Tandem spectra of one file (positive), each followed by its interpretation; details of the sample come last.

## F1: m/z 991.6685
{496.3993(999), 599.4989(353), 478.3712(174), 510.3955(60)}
Ion formula C48H101N2O14P2+; adduct and structure open. A better scan would help confirm this. (p = 0.97). It comes off at 20.1 min.
Peak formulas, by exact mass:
  599.4989 C34H67N2O6+
  496.3993 C29H54NO5+

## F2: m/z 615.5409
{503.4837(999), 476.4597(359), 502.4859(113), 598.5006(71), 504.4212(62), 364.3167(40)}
Reads as inorganic or metal-containing ion. A better scan would help confirm this. (p = 0.78). It comes off at 19.7 min.

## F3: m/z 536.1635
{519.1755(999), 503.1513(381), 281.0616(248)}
Reads as siloxane background ion. A better scan would help confirm this. (p = 0.93). It comes off at 21.2 min.

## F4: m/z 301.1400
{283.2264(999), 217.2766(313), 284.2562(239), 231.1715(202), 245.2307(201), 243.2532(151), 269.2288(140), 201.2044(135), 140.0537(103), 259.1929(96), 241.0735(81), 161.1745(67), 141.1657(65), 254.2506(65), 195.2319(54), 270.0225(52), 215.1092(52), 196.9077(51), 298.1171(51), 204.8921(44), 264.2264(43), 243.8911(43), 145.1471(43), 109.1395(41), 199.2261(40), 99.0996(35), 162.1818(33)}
Tentative composition C16H22NaO4+. A better scan would help confirm this. Much of the strong signal is not assigned to this ion. It comes off at 21.2 min.

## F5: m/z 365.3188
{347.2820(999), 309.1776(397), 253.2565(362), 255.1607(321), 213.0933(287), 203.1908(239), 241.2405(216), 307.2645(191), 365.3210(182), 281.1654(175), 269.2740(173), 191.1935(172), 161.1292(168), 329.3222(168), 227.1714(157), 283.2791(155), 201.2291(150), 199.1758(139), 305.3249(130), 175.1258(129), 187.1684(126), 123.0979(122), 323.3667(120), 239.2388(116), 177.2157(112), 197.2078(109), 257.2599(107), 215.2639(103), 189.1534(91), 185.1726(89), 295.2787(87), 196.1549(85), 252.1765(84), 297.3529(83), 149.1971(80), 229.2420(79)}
Tentative composition C27H41+. A better scan would help confirm this. Much of the strong signal is not assigned to this ion. It comes off at 20.7 min.

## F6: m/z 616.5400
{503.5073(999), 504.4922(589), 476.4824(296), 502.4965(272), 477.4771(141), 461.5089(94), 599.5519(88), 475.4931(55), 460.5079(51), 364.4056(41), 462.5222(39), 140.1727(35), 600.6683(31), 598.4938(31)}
Reads as inorganic or metal-containing ion. A better scan would help confirm this. (p = 0.78). It comes off at 20.9 min.

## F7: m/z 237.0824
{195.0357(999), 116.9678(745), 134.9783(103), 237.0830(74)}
Probably not a sample metabolite as such: calcium adduct ion, CaC8H21O3S+. (p = 0.93). It comes off at 19.6 min.

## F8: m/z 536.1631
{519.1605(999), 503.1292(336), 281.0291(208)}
Reads as siloxane background ion. A better scan would help confirm this. (p = 0.93). It comes off at 19.5 min.

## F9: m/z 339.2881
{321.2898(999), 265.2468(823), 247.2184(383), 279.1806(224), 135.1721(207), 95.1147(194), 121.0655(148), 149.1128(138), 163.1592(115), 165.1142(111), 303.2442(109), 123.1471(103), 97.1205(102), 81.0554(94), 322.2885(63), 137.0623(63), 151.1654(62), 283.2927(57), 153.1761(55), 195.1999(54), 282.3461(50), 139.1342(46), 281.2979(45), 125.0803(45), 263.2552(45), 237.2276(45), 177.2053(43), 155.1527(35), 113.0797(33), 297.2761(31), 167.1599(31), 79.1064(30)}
Ion formula C21H39O3+; adduct and structure open. A better scan would help confirm this. Much of the strong signal is not assigned to this ion. It comes off at 20.8 min.

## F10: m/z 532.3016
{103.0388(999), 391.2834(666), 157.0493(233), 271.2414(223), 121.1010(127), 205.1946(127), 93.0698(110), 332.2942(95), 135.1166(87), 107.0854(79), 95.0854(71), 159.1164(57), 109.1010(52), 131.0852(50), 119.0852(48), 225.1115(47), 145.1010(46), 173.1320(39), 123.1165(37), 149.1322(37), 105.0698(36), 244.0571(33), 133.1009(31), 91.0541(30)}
Tentative composition C26H47NO8P+. Class: Glycerophospholipids. (p = 0.83). It comes off at 21.3 min.
Peak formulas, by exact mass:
  391.2834 C24H39O4+
  332.2942 C22H38NO+
  271.2414 C20H31+
  225.1115 C12H17O4+
  205.1946 C15H25+
  159.1164 C12H15+
  157.0493 C7H9O4+
  145.1010 C11H13+
  135.1166 C10H15+
  131.0852 C10H11+
  121.1010 C9H13+
  119.0852 C9H11+
  109.1010 C8H13+
  107.0854 C8H11+
  103.0388 C4H7O3+
  95.0854 C7H11+
  93.0698 C7H9+

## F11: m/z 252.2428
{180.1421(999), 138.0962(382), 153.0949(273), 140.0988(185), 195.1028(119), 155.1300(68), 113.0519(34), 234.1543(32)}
Ion formula C15H30N3+; adduct and structure open. A better scan would help confirm this. Much of the strong signal is not assigned to this ion. It comes off at 19.9 min.

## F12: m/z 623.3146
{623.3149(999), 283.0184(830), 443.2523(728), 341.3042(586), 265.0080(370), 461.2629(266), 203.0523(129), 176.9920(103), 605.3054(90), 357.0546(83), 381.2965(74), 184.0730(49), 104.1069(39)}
Likely the lipid LPI 18:0 (C27H53O12P, [M+Na]+). (p = 0.74). It comes off at 21.3 min.
Peak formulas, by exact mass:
  623.3149 precursor
  605.3054 C27H51NaO11P+ (loss of H2O)
  461.2629 C21H43NaO7P+
  443.2523 C21H41NaO6P+
  381.2965 C21H42NaO4+
  357.0546 C9H19NaO11P+
  341.3042 C21H41O3+
  283.0184 C6H13NaO9P+
  265.0080 C6H11NaO8P+
  203.0523 C6H12NaO6+
  176.9920 C3H7NaO5P+

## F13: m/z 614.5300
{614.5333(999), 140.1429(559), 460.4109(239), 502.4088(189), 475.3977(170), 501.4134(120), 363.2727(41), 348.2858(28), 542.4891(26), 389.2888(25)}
Reads as inorganic or metal-containing ion. A better scan would help confirm this. (p = 0.78). It comes off at 20.1 min.

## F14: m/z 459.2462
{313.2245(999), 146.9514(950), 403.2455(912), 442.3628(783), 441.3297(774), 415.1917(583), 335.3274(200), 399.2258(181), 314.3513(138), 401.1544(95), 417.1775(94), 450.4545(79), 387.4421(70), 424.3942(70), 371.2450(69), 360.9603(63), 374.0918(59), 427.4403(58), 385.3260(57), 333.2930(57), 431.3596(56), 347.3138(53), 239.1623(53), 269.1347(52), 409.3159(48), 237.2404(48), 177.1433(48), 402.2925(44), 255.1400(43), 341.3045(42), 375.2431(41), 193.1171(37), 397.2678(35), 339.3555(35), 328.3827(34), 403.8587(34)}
Tentative composition C21H41NaO7P+. A better scan would help confirm this. It comes off at 20.0 min.

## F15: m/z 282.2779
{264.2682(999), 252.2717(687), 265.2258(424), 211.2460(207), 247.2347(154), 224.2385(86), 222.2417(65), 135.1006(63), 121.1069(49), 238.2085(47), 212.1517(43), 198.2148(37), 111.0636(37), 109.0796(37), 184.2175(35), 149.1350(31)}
Ion formula C18H36NO+; adduct and structure open. Much of the strong signal is not assigned to this ion. It comes off at 19.9 min.

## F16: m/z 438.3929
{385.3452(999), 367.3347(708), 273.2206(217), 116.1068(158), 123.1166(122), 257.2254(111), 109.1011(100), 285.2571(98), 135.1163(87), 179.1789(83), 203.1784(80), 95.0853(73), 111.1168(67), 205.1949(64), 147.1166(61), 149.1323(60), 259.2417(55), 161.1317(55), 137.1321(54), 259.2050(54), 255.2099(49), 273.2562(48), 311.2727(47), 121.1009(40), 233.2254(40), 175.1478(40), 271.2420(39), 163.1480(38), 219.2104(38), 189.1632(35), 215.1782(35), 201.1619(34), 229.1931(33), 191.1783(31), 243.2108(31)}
Ion C27H52NO3+, likely [M+NH4]+ of C27H48O3; structure open. Class: Steroids and steroid derivatives. (p = 0.80). It comes off at 21.2 min.
Peak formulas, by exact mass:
  385.3452 C27H45O+ (loss of 2 H2O + NH3)
  367.3347 C27H43+ (loss of H9NO3)
  233.2254 C17H29+
  205.1949 C15H25+
  203.1784 C15H23+
  179.1789 C13H23+
  161.1317 C12H17+
  149.1323 C11H17+
  147.1166 C11H15+
  137.1321 C10H17+
  135.1163 C10H15+
  123.1166 C9H15+
  121.1009 C9H13+
  111.1168 C8H15+
  109.1011 C8H13+
  95.0853 C7H11+
Chance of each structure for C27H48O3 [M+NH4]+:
  Cholestane-3,5,6-triol, CC(C)CCCC(C)C1CCC2C3CC(O)C4(O)CC(O)CCC4(C)C3CCC12C, p=0.07
  5beta-Cholestane-3beta,7alpha,25-triol, CC(CCCC(C)(C)O)C1CCC2C3C(O)CC4CC(O)CCC4(C)C3CCC12C, p=0.04
  5beta-cholestane-3alpha,7alpha,12alpha-triol, CC(C)CCCC(C)C1CCC2C3C(O)CC4CC(O)CCC4(C)C3CC(O)C12C, p=0.04
  not listed, p=0.85

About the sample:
Species: Homo sapiens
Acquired on: LTQ Orbitrap Velos
This injection: time: 48 h; method: lipidomics, positive mode, LTQ Orbitrap Velos, HSS T3 column; extract: MPLEx chloroform/methanol, organic phase; material: primary human airway epithelial cells; treatment: mock infection
Study: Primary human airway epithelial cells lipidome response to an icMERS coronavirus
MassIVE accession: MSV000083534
